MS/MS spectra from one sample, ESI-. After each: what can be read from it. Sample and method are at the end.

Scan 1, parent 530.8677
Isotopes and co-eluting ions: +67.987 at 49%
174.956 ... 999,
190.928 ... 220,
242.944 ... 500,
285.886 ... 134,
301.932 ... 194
Likely inorganic or metal-containing ion. Eluted at 296 s. CE 25.

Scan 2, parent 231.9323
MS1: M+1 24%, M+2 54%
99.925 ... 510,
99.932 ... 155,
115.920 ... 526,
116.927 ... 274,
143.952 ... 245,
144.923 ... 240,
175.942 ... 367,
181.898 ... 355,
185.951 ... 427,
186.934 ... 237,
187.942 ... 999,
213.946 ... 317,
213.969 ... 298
Likely inorganic or metal-containing ion. Eluted at 296 s. CE 25.

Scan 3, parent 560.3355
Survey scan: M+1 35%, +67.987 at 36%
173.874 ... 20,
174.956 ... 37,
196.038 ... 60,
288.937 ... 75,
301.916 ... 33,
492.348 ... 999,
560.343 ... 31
Likely the lipid LPE O-20:1 (C25H52NO6P, [M-H+HCOONa]-). This ion alone may not settle the call. Eluted at 296 s. CE 25.
Assigned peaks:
- 492.348 C25H51NO6P- loss of CHNaO2

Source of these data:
Sample origin: Homo sapiens
Instrument: ABI Sciex 6600 TripleTOF
Study design: Untargeted metabolomics of wild-type and circLARP2-deficient (CRISPR knockout) PLC hepatocellular carcinoma cells. The study asks how loss of this circular RNA changes cellular metabolism and lipid content.
Genotype: wild type
Strain: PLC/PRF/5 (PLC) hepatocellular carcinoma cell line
Material: Cultured cells
Run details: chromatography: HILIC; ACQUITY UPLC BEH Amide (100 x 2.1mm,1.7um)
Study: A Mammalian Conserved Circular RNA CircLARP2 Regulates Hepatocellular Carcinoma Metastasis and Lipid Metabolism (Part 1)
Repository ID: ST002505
